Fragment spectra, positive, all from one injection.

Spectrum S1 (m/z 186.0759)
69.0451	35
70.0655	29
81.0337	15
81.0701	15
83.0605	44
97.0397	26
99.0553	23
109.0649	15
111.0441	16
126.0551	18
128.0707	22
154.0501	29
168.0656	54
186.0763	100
Ion formula probably C8H12NO4+. RT = 0.3 min.
Annotated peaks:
70.0655: C4H8N+
81.0337: C5H5O+
81.0701: C6H9+
109.0649: C7H9O+ loss of CH3NO3
111.0441: C6H7O2+ loss of C2H5NO2
126.0551: C6H8NO2+ loss of C2H4O2
128.0707: C6H10NO2+ loss of C2H2O2
154.0501: C7H8NO3+ loss of CH4O
168.0656: C8H10NO3+ loss of H2O
186.0763: C8H12NO4+ precursor

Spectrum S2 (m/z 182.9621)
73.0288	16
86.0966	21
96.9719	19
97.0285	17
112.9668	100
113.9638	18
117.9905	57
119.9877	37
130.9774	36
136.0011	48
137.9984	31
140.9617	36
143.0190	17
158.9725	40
No confident formula. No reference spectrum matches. RT = 0.2 min

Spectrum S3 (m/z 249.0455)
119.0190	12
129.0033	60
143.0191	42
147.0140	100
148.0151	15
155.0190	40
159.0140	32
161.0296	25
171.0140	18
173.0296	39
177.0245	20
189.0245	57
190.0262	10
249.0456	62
Precursor loses C2H4O2 to 189.0245. No confident formula. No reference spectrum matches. RT = 0.3 min

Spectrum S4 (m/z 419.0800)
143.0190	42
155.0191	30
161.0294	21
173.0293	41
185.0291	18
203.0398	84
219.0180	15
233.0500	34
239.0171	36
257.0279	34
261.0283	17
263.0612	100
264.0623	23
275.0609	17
Precursor loses C6H10O5 to 257.0279, C6H12O6 to 239.0171. No confident formula. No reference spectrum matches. RT = 0.3 min

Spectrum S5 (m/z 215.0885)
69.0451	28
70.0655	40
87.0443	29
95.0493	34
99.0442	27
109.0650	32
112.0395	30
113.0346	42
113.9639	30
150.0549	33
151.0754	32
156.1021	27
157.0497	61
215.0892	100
Small ions: 87.0443 C4H7O2+. No confident formula. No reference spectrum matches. RT = 0.4 min

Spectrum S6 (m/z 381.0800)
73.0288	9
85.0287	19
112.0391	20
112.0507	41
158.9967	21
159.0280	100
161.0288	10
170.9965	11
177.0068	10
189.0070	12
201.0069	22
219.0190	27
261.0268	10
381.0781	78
Ion formula probably C15H18NaO10+. This scan alone may not settle the call. RT = 0.3 min

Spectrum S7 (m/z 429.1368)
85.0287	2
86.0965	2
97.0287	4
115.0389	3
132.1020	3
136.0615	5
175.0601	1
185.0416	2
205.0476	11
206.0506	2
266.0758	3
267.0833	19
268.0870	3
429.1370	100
Precursor loses C6H10O5 to 267.0833. Small ions: 132.1020 C6H14NO2+, 115.0389 C5H7O3+, 97.0287 C5H5O2+, 86.0965 C5H12N+, 85.0287 C4H5O2+. No confident formula. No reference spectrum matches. RT = 0.4 min

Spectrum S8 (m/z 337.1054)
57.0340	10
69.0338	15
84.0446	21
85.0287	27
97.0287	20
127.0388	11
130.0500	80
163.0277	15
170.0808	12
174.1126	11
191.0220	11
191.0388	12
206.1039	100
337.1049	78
Ion formula probably C18H18NaO5+. This scan alone may not settle the call. Some main peaks are unassigned, so the spectrum may be mixed. RT = 0.3 min

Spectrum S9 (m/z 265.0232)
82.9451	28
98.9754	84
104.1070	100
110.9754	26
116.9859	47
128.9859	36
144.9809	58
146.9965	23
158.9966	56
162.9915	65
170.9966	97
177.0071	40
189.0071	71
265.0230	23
Likely calcium adduct ion: CaC7H13O8+. RT = 0.3 min

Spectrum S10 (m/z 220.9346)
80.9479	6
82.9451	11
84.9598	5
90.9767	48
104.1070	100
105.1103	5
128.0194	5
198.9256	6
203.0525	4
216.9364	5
Reads as inorganic or metal-containing ion. This scan alone may not settle the call. RT = 0.2 min

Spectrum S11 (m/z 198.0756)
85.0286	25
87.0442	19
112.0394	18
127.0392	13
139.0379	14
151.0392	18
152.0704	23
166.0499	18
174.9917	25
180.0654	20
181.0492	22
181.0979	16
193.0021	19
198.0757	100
Precursor loses NH3 to 181.0492, H2O to 180.0654, CH4O to 166.0499, CH2O2 to 152.0704. Small ions: 127.0392 C6H7O3+, 112.0394 C5H6NO2+, 87.0442 C4H7O2+, 85.0286 C4H5O2+. No confident formula. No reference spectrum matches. RT = 0.3 min

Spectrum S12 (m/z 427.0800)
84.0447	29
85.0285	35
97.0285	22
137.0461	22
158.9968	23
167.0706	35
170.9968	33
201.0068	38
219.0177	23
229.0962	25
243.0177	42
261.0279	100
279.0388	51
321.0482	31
Small ions: 137.0461 C5H5N4O+, 97.0285 C5H5O2+, 85.0285 C4H5O2+, 84.0447 C4H6NO+. Commonly read as 84.0447 (glutamate or glutamine fragment), though other structures fit. No confident formula. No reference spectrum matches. RT = 0.3 min

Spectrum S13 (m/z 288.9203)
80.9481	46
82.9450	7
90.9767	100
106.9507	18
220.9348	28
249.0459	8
Reads as inorganic or metal-containing ion. RT = 0.2 min

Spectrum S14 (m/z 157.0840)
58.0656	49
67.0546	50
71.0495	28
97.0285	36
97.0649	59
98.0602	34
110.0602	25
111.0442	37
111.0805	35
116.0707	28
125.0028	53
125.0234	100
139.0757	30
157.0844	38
Small ions: 116.0707 C5H10NO2+, 111.0442 C6H7O2+, 110.0602 C6H8NO+, 98.0602 C5H8NO+, 97.0285 C5H5O2+. No confident formula. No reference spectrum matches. RT = 0.4 min

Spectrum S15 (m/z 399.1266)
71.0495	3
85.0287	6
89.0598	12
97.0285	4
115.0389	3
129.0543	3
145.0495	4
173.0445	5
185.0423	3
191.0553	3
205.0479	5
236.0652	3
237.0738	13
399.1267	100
Likely formula C16H24O10 ([M+Na]+, ion C16H24NaO10+). RT = 0.4 min.
Annotated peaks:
71.0495: C4H7O+
85.0287: C4H5O2+
89.0598: C4H9O2+
97.0285: C5H5O2+
115.0389: C5H7O3+
129.0543: C6H9O3+
145.0495: C6H9O4+
173.0445: C7H9O5+
185.0423: C6H10NaO5+
191.0553: C7H11O6+
205.0479: C9H10NaO4+
236.0652: C10H13NaO5+•
237.0738: C10H14NaO5+
399.1267: C16H24NaO10+ precursor

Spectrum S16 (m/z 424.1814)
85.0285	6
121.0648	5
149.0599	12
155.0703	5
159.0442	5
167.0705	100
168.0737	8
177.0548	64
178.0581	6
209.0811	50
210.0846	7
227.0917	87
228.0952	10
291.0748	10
Tentatively COc1cc(C(O)C(CO)OC2OC(CO)C(O)C(O)C2O)cc(OC)c1O or a related isomer (C17H26O11, [M+NH4]+). RT = 0.4 min.
Possible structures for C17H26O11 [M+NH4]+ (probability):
0.15 COc1cc(C(O)C(O)CO)cc(OC)c1OC1OC(CO)C(O)C(O)C1O
0.13 COc1cc(C(O)C(CO)OC2OC(CO)C(O)C(O)C2O)cc(OC)c1O
0.12 COc1cc(C(OC2OC(CO)C(O)C(O)C2O)C(O)CO)cc(OC)c1O
0.03 COc1cc(C(O)C(O)COC2OC(CO)C(O)C(O)C2O)cc(OC)c1O
0.57 other
Annotated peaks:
85.0285: C4H5O2+
121.0648: C8H9O+
149.0599: C9H9O2+
155.0703: C8H11O3+
159.0442: C10H7O2+
167.0705: C9H11O3+
177.0548: C10H9O3+
209.0811: C11H13O4+
227.0917: C11H15O5+
291.0748: C14H13NO6+•

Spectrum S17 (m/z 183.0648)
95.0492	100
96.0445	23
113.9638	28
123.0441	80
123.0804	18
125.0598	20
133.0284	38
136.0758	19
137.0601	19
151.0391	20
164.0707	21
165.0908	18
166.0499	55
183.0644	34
The ion is C9H11O4+. This scan alone may not settle the call. RT = 0.4 min.
Possible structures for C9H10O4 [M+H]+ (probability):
0.23 Syringaldehyde, COc1cc(C=O)cc(OC)c1O
0.77 other
Annotated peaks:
95.0492: C6H7O+ loss of C3H4O3
123.0441: C7H7O2+ loss of C2H4O2
125.0598: C7H9O2+ loss of C2H2O2
133.0284: C8H5O2+ loss of CH6O2
137.0601: C8H9O2+ loss of CH2O2
151.0391: C8H7O3+ loss of CH4O
183.0644: C9H11O4+ precursor

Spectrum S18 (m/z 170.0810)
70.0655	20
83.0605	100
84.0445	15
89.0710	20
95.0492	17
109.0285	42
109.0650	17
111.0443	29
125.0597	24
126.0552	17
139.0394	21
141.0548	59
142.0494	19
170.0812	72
The ion is C8H12NO3+. RT = 0.4 min.
Annotated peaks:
70.0655: C4H8N+
84.0445: C4H6NO+ loss of C4H6O2
95.0492: C6H7O+ loss of C2H5NO2
109.0285: C6H5O2+ loss of C2H7NO
109.0650: C7H9O+ loss of CH3NO2
111.0443: C6H7O2+ loss of C2H5NO
125.0597: C7H9O2+ loss of CH3NO
126.0552: C6H8NO2+ loss of C2H4O
139.0394: C7H7O3+ loss of CH5N
141.0548: C7H9O3+ loss of CH3N
142.0494: C6H8NO3+ loss of C2H4
170.0812: C8H12NO3+ precursor

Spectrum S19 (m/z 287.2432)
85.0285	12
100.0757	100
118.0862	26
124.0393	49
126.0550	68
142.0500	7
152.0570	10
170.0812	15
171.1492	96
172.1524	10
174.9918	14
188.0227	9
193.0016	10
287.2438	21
Tentatively N1,N12-Diacetylspermine, CC(=O)NCCCNCCCCNCCCNC(C)=O (C14H30N4O2, [M+H]+). This scan alone may not settle the call. RT = 0.3 min.
Possible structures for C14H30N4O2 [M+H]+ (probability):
0.56 N1,N12-Diacetylspermine, CC(=O)NCCCNCCCCNCCCNC(C)=O
0.44 other
Annotated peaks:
85.0285: C4H5O2+
100.0757: C5H10NO+
118.0862: C5H12NO2+
124.0393: C6H6NO2+
126.0550: C6H8NO2+
171.1492: C9H19N2O+
287.2438: C14H31N4O2+ precursor

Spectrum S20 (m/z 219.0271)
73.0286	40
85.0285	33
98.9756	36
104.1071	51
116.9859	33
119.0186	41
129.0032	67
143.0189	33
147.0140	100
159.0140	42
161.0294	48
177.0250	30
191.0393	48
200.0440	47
Ion formula probably C6H12KO6+. This scan alone may not settle the call. Some main peaks are unassigned, so the spectrum may be mixed. RT = 0.3 min

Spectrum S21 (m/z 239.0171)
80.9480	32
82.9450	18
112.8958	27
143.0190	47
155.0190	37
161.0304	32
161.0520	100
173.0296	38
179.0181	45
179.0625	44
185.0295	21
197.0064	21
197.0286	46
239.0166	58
Precursor loses C2H2O to 197.0064. No confident formula. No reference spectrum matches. RT = 0.3 min

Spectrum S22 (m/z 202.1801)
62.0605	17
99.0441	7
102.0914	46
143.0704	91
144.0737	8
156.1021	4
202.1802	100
The ion is C11H24NO2+. RT = 0.4 min

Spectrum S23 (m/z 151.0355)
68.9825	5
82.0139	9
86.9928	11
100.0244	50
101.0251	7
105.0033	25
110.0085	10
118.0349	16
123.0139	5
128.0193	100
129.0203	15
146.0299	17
Likely magnesium adduct ion: MgC5H7N2O2+. RT = 0.2 min

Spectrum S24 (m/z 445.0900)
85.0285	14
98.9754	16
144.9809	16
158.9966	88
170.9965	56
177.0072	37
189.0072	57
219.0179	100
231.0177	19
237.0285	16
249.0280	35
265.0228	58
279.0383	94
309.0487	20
Reads as metal adduct ion. RT = 0.3 min

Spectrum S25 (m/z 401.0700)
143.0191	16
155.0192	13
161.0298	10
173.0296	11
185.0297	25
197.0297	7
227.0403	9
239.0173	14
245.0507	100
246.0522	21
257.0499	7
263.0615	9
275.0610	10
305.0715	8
Precursor loses C6H10O5 to 239.0173. Candidate ion formulas, none certain: C10H18N4O11P+ (93% of fragment height). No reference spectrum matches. RT = 0.3 min

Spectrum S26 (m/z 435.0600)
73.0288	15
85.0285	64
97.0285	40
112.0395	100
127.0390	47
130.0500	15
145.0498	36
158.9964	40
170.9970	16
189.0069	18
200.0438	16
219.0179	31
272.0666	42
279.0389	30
Small ions: 145.0498 C6H9O4+, 130.0500 C5H8NO3+, 127.0390 C6H7O3+, 112.0395 C5H6NO2+, 97.0285 C5H5O2+, 85.0285 C4H5O2+, 73.0288 C3H5O2+. Candidate ion formulas, none certain: C17H15N4O8S+ (93% of fragment height). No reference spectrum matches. RT = 0.3 min

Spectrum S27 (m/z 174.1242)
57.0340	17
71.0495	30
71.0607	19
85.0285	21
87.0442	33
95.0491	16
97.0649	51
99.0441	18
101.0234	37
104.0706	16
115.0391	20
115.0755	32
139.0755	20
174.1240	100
Likely formula C7H15N3O2 ([M+H]+, ion C7H16N3O2+). This scan alone may not settle the call. RT = 0.4 min.
Possible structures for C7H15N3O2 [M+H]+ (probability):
0.18 CN=C(NC)NCCCC(=O)O (in silico)
0.82 other
Annotated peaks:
57.0340: C3H5O+
71.0495: C4H7O+
71.0607: C3H7N2+
85.0285: C4H5O2+ loss of C3H11N3
87.0442: C4H7O2+ loss of C3H9N3
95.0491: C6H7O+ loss of CH9N3O
97.0649: C6H9O+ loss of CH7N3O
99.0441: C5H7O2+ loss of C2H9N3
104.0706: C4H10NO2+ loss of C3H6N2
115.0755: C6H11O2+ loss of CH5N3
174.1240: C7H16N3O2+ precursor

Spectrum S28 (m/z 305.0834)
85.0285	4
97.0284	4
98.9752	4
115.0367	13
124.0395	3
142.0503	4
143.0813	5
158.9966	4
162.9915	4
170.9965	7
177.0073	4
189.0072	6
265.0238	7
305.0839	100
Reads as metal adduct ion. RT = 0.3 min

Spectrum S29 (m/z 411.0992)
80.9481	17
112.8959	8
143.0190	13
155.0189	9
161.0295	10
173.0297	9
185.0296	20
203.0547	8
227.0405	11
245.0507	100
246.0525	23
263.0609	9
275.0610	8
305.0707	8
Candidate ion formulas, none certain: C15H24ClN2O7S+ (86% of fragment height). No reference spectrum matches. RT = 0.3 min

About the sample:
Organism or sample type: Homo sapiens
Instrument: Q Exactive
Extract: ethanol-water (9:1)
Time: day 5
Method: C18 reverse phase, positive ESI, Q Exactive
Material: oral cavity swab
Tags: SEED, untargeted metabolomics, fecal
